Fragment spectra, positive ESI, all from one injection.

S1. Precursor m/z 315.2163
269.1745[100] C15H25O4+ (loss of C2H6O)
195.1743[35] C13H23O+ (loss of C4H8O4)
251.1639[32] C15H23O3+ (loss of C2H8O2)
111.0443[19] C6H7O2+
223.1691[15] C14H23O2+ (loss of C3H8O3)
95.0860[10] C7H11+
177.1637[7] C13H21+ (loss of C4H10O5)
121.1013[6] C9H13+ (loss of C8H18O5)
283.1900[6] C16H27O4+ (loss of CH4O)
81.0704[6] C6H9+
187.1481[5] C14H19+ (loss of C3H12O5)
205.1587[5] C14H21O+ (loss of C3H10O4)
233.1534[4] C15H21O2+ (loss of C2H10O3)
109.1015[4] C8H13+
-> Likely formula C17H30O5 ([M+H]+, ion C17H31O5+). Confidence 0.87. It comes off at 592 s.

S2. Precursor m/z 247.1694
247.1691[100] precursor
124.0871[30]
229.1587[10] C16H21O+ (loss of H2O)
187.1482[7] C14H19+ (loss of C2H4O2)
201.1638[6] C15H21+ (loss of CH2O2)
145.1012[6] C11H13+ (loss of C5H10O2)
131.0857[5] C10H11+ (loss of C6H12O2)
211.1481[5] C16H19+ (loss of 2 H2O)
219.1744[5] C15H23O+ (loss of CO)
159.1168[4] C12H15+ (loss of C4H8O2)
187.1119[4] C13H15O+ (loss of C3H8O)
107.0858[4] C8H11+ (loss of C8H12O2)
149.0963[4] C10H13O+ (loss of C6H10O)
133.1012[4] C10H13+ (loss of C6H10O2)
-> Composition C16H23O2+; not identified further. Confidence 0.99. It comes off at 595 s.

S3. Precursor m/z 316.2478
249.1849[100] C16H25O2+ (loss of CH9NO2)
90.0555[88]
188.1151[47]
281.2109[44] C17H29O3+ (loss of H2O + NH3)
215.1929[41]
169.1045[35]
285.2056[35] C16H29O4+ (loss of CH5N)
215.2062[31]
155.1067[28] C9H15O2+ (loss of C8H19NO2)
221.1900[26] C15H25O+ (loss of C2H9NO3)
187.1117[26]
267.1952[26] C16H27O3+ (loss of CH7NO)
298.2373[21] C17H32NO3+ (loss of H2O)
299.2224[20] C17H31O4+ (loss of NH3)
-> Composition C17H34NO4+; not identified further. A better scan would help confirm this. Confidence 0.94. It comes off at 596 s.

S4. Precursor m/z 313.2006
249.1483[100] C15H21O3+ (loss of C2H8O2)
281.1744[47] C16H25O4+ (loss of CH4O)
207.1378[24] C13H19O2+ (loss of C4H10O3)
281.2107[13]
263.2004[10]
165.0910[7] C10H13O2+ (loss of C7H16O3)
57.0706[7] C4H9+
313.2003[4] precursor
135.1168[4] C10H15+ (loss of C7H14O5)
299.2211[3]
225.1119[3]
217.1226[2]
109.1015[2]
245.1899[2]
-> Likely formula C17H28O5 ([M+H]+, ion C17H29O5+). Confidence 0.86. It comes off at 604 s.

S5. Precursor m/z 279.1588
149.0233[100] C8H5O3+ (loss of C8H18O)
247.1693[14]
167.0339[11] C8H7O4+ (loss of C8H16)
71.0862[8] C5H11+
109.1015[8] C8H13+ (loss of C8H10O4)
57.0706[6] C4H9+
95.0861[5] C7H11+ (loss of C9H12O4)
81.0704[5] C6H9+ (loss of C10H14O4)
190.0500[4]
107.0859[4]
261.1851[4]
279.1597[4] precursor
123.1170[4]
219.1739[3]
-> Likely MEHP, CCCCC(CC)COC(=O)c1ccccc1C(=O)O or a close isomer (C16H22O4, [M+H]+). Class: Benzene and substituted derivatives. Confidence 0.80. It comes off at 604 s.
Chance of each structure for C16H22O4 [M+H]+: 0.22 MEHP, CCCCC(CC)COC(=O)c1ccccc1C(=O)O; 0.13 Octyl hydrogen phthalate, CCCCCCCCOC(=O)c1ccccc1C(=O)O; 0.10 Dibutyl phthalate, CCCCOC(=O)c1ccccc1C(=O)OCCCC; 0.04 2-octan-2-yloxycarbonylbenzoic acid, CCCCCCC(C)OC(=O)c1ccccc1C(=O)O; 0.51 other

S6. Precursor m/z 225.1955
225.1960[100] precursor
100.1125[27] C6H14N+ (loss of C7H11NO)
83.0861[7] C6H11+ (loss of C7H14N2O)
95.0860[5] C7H11+ (loss of C6H14N2O)
143.1178[4] C7H15N2O+ (loss of C6H10)
109.1015[4] C8H13+ (loss of C5H12N2O)
69.0706[3] C5H9+ (loss of C8H16N2O)
123.1170[3] C9H15+ (loss of C4H10N2O)
179.1795[3]
81.0705[3] C6H9+ (loss of C7H16N2O)
133.1015[3] C10H13+ (loss of C3H12N2O)
193.1224[2]
57.0706[2] C4H9+ (loss of C9H16N2O)
189.1635[2]
-> Likely formula C13H24N2O ([M+H]+, ion C13H25N2O+). A better scan would help confirm this. Confidence 0.82. It comes off at 604 s.

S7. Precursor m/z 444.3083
399.2503[100] C18H40O7P+ (loss of C2H7N)
299.1614[91] C12H28O6P+ (loss of C8H19NO)
199.0729[90] C6H16O5P+
101.0965[37] C6H13O+
57.0706[30] C4H9+
83.0862[16] C6H11+
55.0550[12] C4H7+
143.0105[10] C2H8O5P+
98.9847[8] H4O4P+
135.1171[8] C10H15+
301.6989[7]
100.1126[6]
109.1014[5] C8H13+
107.0856[4] C8H11+
-> Likely formula C20H43O7P ([M+NH4]+, ion C20H47NO7P+). Confidence 0.86. It comes off at 605 s.

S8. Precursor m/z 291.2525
89.0602[100]
151.0964[44] C6H15O4+ (loss of C10H20)
85.1017[29] C6H13+
71.0862[27] C5H11+
57.0706[23] C4H9+
133.0859[21]
130.0863[9]
107.0706[7] C4H11O3+ (loss of C12H24O)
291.2531[5] precursor
217.0787[4]
83.0861[4]
259.1691[3]
121.1014[2]
107.0858[2]
-> Likely 2-[2-(2-decoxyethoxy)ethoxy]ethanol, CCCCCCCCCCOCCOCCOCCO or a close isomer (C16H34O4, [M+H]+). Class: Organooxygen compounds. Confidence 0.71. It comes off at 605 s.
Chance of each structure for C16H34O4 [M+H]+: 0.71 2-[2-(2-decoxyethoxy)ethoxy]ethanol, CCCCCCCCCCOCCOCCOCCO; 0.29 other

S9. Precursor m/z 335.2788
89.0602[100]
133.0860[37]
195.1227[29] C8H19O5+ (loss of C10H20)
85.1017[26] C6H13+
71.0862[24] C5H11+
335.2773[18] precursor
57.0706[18] C4H9+
303.1949[14]
130.0865[11]
317.2106[10]
220.9617[9]
177.1122[8]
107.0705[7] C4H11O3+
285.1850[7]
-> [M+H]+ of C18H38O5; a weak lead is 2-[2-[2-(2-decoxyethoxy)ethoxy]ethoxy]ethanol, CCCCCCCCCCOCCOCCOCCOCCO or something close to it. Class: Organooxygen compounds. Confidence 0.65. It comes off at 606 s.
Chance of each structure for C18H38O5 [M+H]+: 0.65 2-[2-[2-(2-decoxyethoxy)ethoxy]ethoxy]ethanol, CCCCCCCCCCOCCOCCOCCOCCO; 0.35 other

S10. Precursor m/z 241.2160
191.1793[100] C14H23+ (loss of CH6O2)
209.1899[60] C14H25O+ (loss of CH4O)
69.0705[51] C5H9+ (loss of C10H20O2)
135.1168[49]
200.2009[42]
121.1014[41] C9H13+ (loss of C6H16O2)
83.0861[36] C6H11+ (loss of C9H18O2)
95.0860[34] C7H11+ (loss of C8H18O2)
97.1016[34] C7H13+ (loss of C8H16O2)
109.1015[32] C8H13+ (loss of C7H16O2)
111.1171[27] C8H15+ (loss of C7H14O2)
149.1324[27]
107.0859[25] C8H11+ (loss of C7H18O2)
241.2158[23] precursor
-> Likely formula C15H28O2 ([M+H]+, ion C15H29O2+). Class: Fatty Acyls. Confidence 0.76. It comes off at 606 s.

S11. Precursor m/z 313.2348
313.2345[100] precursor
263.2004[52]
281.2110[49]
249.1485[23]
95.0860[19] C7H11+
299.2215[18]
109.1015[17] C8H13+
235.2058[14] C16H27O+ (loss of H7NaO3)
281.1743[14]
81.0704[14] C6H9+
57.0706[14] C4H9+
295.2264[12]
245.1896[12]
217.1951[12] C16H25+ (loss of H9NaO4)
-> Likely formula C16H34O4 ([M+Na]+, ion C16H34NaO4+). Class: Organooxygen compounds. Another ion of the same compound would help confirm this. Confidence 0.89. It comes off at 607 s.

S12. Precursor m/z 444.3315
315.1800[100] C16H27O6+ (*c1ccc(OCCOCCOCCOCCOCCO)cc1)
427.3052[57] C24H43O6+ (loss of NH3)
89.0602[49]
121.0650[41] C8H9O+
133.0860[41]
165.0910[32] C10H13O2+
57.0706[28] C4H9+ (*C(C)(C)C)
285.1484[23]
299.1628[22]
277.2164[16]
345.1691[15]
209.1174[15] C12H17O3+
317.1745[14]
233.1898[14] C16H25O+ (*CCOc1ccc(C(C)(C)CC(C)(C)C)cc1)
-> [M+NH4]+ of C24H42O6, probably CC(C)(C)CC(C)(C)c1ccc(OCCOCCOCCOCCOCCO)cc1. Class: Benzene and substituted derivatives. Confidence 0.72. It comes off at 608 s.
Chance of each structure for C24H42O6 [M+NH4]+: 0.72 CC(C)(C)CC(C)(C)c1ccc(OCCOCCOCCOCCOCCO)cc1; 0.28 other

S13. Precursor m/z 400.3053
271.1539[100] C14H23O5+ (*c1ccc(OCCOCCOCCOCCO)cc1)
121.0650[33] C8H9O+
89.0602[26]
57.0706[23] C4H9+ (*C(C)(C)C)
383.2787[23] C22H39O5+ (loss of NH3)
165.0910[22] C10H13O2+
133.0860[15]
333.2426[10] C21H33O3+ (loss of CH9NO2)
199.0730[9]
220.9680[7]
209.1172[6] C12H17O3+ (loss of C10H25NO2)
177.1122[5]
351.2538[5] C21H35O4+ (loss of CH7NO)
300.1650[5]
-> [M+NH4]+ of C22H38O5, probably Triton X-45(n=4), CC(C)(C)CC(C)(C)c1ccc(OCCOCCOCCOCCO)cc1. Class: Benzene and substituted derivatives. Confidence 0.77. It comes off at 609 s.
Chance of each structure for C22H38O5 [M+NH4]+: 0.77 Triton X-45(n=4), CC(C)(C)CC(C)(C)c1ccc(OCCOCCOCCOCCO)cc1; 0.23 other

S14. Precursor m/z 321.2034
321.2039[100] precursor
216.7911[27]
289.1797[15]
109.1015[15] C8H13+
303.2316[14]
95.0859[13] C7H11+
261.1859[10] C17H25O2+ (loss of H5NaO2)
121.1013[8] C9H13+
133.1011[8] C10H13+ (loss of C7H17NaO4)
81.0705[7] C6H9+
107.0859[7] C8H11+
123.1171[7] C9H15+ (loss of C8H15NaO4)
69.0704[6] C5H9+
271.1693[6]
-> Composition C17H30NaO4+; not identified further. Another ion of the same compound would help confirm this. Confidence 0.98. It comes off at 613 s.

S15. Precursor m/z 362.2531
129.0183[100] C5H5O4+
203.1276[59] C10H19O4+ (loss of C8H17NO2)
165.0909[51] C10H13O2+ (loss of C8H23NO4)
231.1589[47] C12H23O4+ (loss of C6H13NO2)
186.0841[43]
185.0808[40] C9H13O4+ (loss of C9H23NO2)
130.0216[39]
197.1172[31] C11H17O3+ (loss of C7H19NO3)
217.1432[28] C11H21O4+ (loss of C7H15NO2)
137.0961[27] C9H13O+
119.0857[21] C9H11+
143.1066[18] C8H15O2+
115.0756[18] C6H11O2+
83.0861[15] C6H11+
-> Tentative composition C18H36NO6+. Confidence 0.72. It comes off at 613 s.

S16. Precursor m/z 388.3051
216.1163[100]
293.2472[41] C19H33O2+ (loss of C2H9NO3)
95.0858[30] C7H11+
109.1015[26] C8H13+
303.2320[22] C20H31O2+ (loss of CH11NO3)
325.2735[22] C20H37O3+ (loss of CH5NO2)
321.2425[20] C20H33O3+ (loss of CH9NO2)
347.2189[20]
289.1798[17]
357.2271[17]
301.6928[17]
307.2632[16] C20H35O2+ (loss of CH7NO3)
81.0703[16] C6H9+
339.2169[16]
-> Likely formula C21H38O5 ([M+NH4]+, ion C21H42NO5+). Confidence 0.72. It comes off at 614 s.

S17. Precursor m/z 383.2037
383.2027[100] precursor
347.2193[13]
327.1410[6] C14H24NaO7+ (loss of C4H8)
305.2472[5]
95.0859[4] C7H11+
109.1017[4] C8H13+
333.2413[3]
81.0703[3] C6H9+
69.0704[3] C5H9+
107.0856[3] C8H11+
121.1011[3] C9H13+
93.0701[2] C7H9+
319.2256[2]
323.2574[2]
-> Tentative composition C18H32NaO7+. Another ion of the same compound would help confirm this. Confidence 0.84. It comes off at 615 s.

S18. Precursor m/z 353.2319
321.2061[100] C19H29O4+ (loss of CH4O)
289.1796[91] C18H25O3+ (loss of C2H8O2)
121.1014[75] C9H13+
353.2306[65] precursor
69.0706[63] C5H9+
293.2104[61]
95.0860[59] C7H11+
109.1015[58] C8H13+
303.1949[55]
139.1117[54] C9H15O+
123.0806[54] C8H11O+
81.0705[52] C6H9+
321.2418[52]
217.1430[42] C11H21O4+ (loss of C9H12O)
-> Likely formula C20H32O5 ([M+H]+, ion C20H33O5+). Confidence 0.78. It comes off at 619 s.

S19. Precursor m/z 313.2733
263.2004[100]
313.2729[41] precursor
95.0860[28] C7H11+
83.0861[26] C6H11+
299.2219[25]
235.2056[24] C16H27O+ (loss of C3H10O2)
133.1012[24] C10H13+ (loss of C9H24O3)
57.0706[23] C4H9+
81.0704[23] C6H9+
69.0705[23] C5H9+
97.1016[23] C7H13+
109.1015[22] C8H13+
71.0862[19] C5H11+
123.1171[17] C9H15+ (loss of C10H22O3)
-> Composition C19H37O3+; not identified further. Class: Glycerolipids. A better scan would help confirm this. Confidence 0.95. It comes off at 620 s.

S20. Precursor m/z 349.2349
349.2350[100] precursor
89.0602[19]
195.1229[13]
133.0860[10]
71.0862[5] C5H11+
57.0707[5] C4H9+
85.1017[5] C6H13+
95.0860[3] C7H11+
317.2093[3] C18H30NaO3+ (loss of CH4O)
109.1015[3] C8H13+
121.1014[2] C9H13+
81.0704[2] C6H9+
275.2004[2] C18H27O2+ (loss of CH7NaO2)
303.2313[2]
-> Tentative composition C19H34NaO4+. Another ion of the same compound would help confirm this. Confidence 0.71. It comes off at 627 s.

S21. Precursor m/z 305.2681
89.0602[100]
151.0964[48] C6H15O4+ (loss of C11H22)
57.0706[29] C4H9+
71.0862[24] C5H11+
85.1017[21] C6H13+
133.0859[19]
130.0864[6]
107.0707[6] C4H11O3+ (loss of C13H26O)
273.1847[5]
83.0862[3]
81.0705[2]
99.1172[2]
95.0860[2]
161.0962[2]
-> Likely 2-[2-(2-undecoxyethoxy)ethoxy]ethanol, CCCCCCCCCCCOCCOCCOCCO or a close isomer (C17H36O4, [M+H]+). Class: Organooxygen compounds. Confidence 0.71. It comes off at 631 s.
Chance of each structure for C17H36O4 [M+H]+: 0.71 2-[2-(2-undecoxyethoxy)ethoxy]ethanol, CCCCCCCCCCCOCCOCCOCCO; 0.04 2-[2-[2-(2-methyldecoxy)ethoxy]ethoxy]ethanol, CCCCCCCCC(C)COCCOCCOCCO; 0.25 other

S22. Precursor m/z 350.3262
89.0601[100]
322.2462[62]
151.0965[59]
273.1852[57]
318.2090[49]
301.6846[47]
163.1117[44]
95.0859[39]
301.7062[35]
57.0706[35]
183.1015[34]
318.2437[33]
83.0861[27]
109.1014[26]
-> Tentative composition C19H44NO4+. It comes off at 632 s.

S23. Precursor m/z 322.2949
89.0602[100]
151.0964[89] C6H15O4+ (loss of C11H25N)
305.2682[45] C17H37O4+ (loss of NH3)
133.0859[25]
304.1909[23]
71.0861[22] C5H11+
57.0706[18] C4H9+
85.1016[16] C6H13+
290.2125[15]
304.2309[10]
107.0706[10] C4H11O3+
290.1826[9]
130.0863[8]
192.1388[8]
-> [M+NH4]+ of C17H36O4; a weak lead is 2-[2-(2-undecoxyethoxy)ethoxy]ethanol, CCCCCCCCCCCOCCOCCOCCO or something close to it. Class: Organooxygen compounds. Confidence 0.68. It comes off at 633 s.
Chance of each structure for C17H36O4 [M+NH4]+: 0.68 2-[2-(2-undecoxyethoxy)ethoxy]ethanol, CCCCCCCCCCCOCCOCCOCCO; 0.32 other

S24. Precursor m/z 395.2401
395.2402[100] precursor
345.2424[5]
81.0704[4] C6H9+
95.0861[4] C7H11+
261.2210[4] C18H29O+ (loss of C2H7NaO5)
107.0859[4] C8H11+
363.2524[4]
109.1015[3] C8H13+
301.6946[3]
121.1014[3] C9H13+
133.1012[3] C10H13+
163.1115[2] C11H15O+
331.2262[2]
123.1170[2] C9H15+
-> Likely formula C20H36O6 ([M+Na]+, ion C20H36NaO6+). Another ion of the same compound would help confirm this. Confidence 0.79. It comes off at 633 s.

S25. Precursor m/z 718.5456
510.4877[100] C32H64NO3+
528.4983[39] C32H66NO4+ (loss of C7H10O6)
284.2945[22] C18H38NO+
266.2839[21] C18H36N+
244.2270[9] C14H30NO2+
492.4774[8] C32H62NO2+
60.0451[7] C2H6NO+
95.0860[5] C7H11+
81.0704[4] C6H9+
97.1015[3]
254.2840[3]
83.0861[3]
69.0705[3]
109.1016[3]
-> Likely formula C39H75NO10 ([M+H]+, ion C39H76NO10+). Class: Sphingolipids. Confidence 0.93. It comes off at 634 s.
Chance of each structure for C39H75NO10 [M+H]+: 0.16 CCCCCCCCCCCCCCCC(O)C(COC1OC(C(=O)OC)C(O)C(O)C1O)NC(=O)C(O)CCCCCCCCCCCC; 0.84 other

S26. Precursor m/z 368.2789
291.1950[100] C18H27O3+ (loss of C3H11NO)
350.2110[58]
323.2214[34] C19H31O4+ (loss of C2H7N)
216.9051[21]
193.1224[19] C12H17O2+ (loss of C9H21NO2)
203.1277[19] C10H19O4+ (loss of C11H19N)
165.0910[17] C10H13O2+
171.1015[12] C9H15O3+ (loss of C12H23NO)
245.1897[10]
107.0858[10] C8H11+
109.1015[9] C8H13+
125.0962[8] C8H13O+
308.2010[7]
153.0910[7] C9H13O2+
-> Likely formula C21H34O4 ([M+NH4]+, ion C21H38NO4+). Confidence 0.87. It comes off at 636 s.

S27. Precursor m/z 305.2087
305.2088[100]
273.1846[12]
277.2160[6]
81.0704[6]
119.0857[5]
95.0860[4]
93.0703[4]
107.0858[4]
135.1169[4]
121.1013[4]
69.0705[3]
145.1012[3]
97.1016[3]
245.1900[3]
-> By mass alone: 135.1169 C10H15+, 121.1013 C9H13+, 107.0858 C8H11+, 97.1016 C7H13+, 95.0860 C7H11+, 93.0703 C7H9+, 81.0704 C6H9+. No confident formula. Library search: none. It comes off at 637 s.

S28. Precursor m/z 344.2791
155.1065[100] C9H15O2+ (loss of C10H23NO2)
277.2161[89] C18H29O2+ (loss of CH9NO2)
309.2418[61]
171.1013[57] C9H15O3+ (loss of C10H23NO)
295.2266[56] C18H31O3+ (loss of CH7NO)
139.0753[52] C8H11O2+
313.2369[45] C18H33O4+ (loss of CH5N)
137.0961[42] C9H13O+
141.1273[31] C9H17O+
327.2535[29] C19H35O4+ (loss of NH3)
109.1015[22] C8H13+
274.1284[21]
249.2210[21] C17H29O+ (loss of C2H9NO3)
93.0703[20] C7H9+
-> Likely formula C19H34O4 ([M+NH4]+, ion C19H38NO4+). Confidence 0.80. It comes off at 639 s.

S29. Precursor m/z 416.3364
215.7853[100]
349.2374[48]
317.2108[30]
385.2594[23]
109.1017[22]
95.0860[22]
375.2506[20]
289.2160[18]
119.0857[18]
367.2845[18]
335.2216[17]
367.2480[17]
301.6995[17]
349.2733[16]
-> Composition C23H46NO5+; not identified further. A better scan would help confirm this. Much of the strong signal is not assigned to this ion. It comes off at 640 s.

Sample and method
Study organism: Synechococcus and Environmental
Mass spectrometer: Q-Exactive HF
Preparation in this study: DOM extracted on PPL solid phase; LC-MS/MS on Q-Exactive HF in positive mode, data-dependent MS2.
Method: Q-Exactive HF, positive mode, MS2
Study: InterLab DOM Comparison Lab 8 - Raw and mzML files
Keywords: InterLab DOM Samples
Accession: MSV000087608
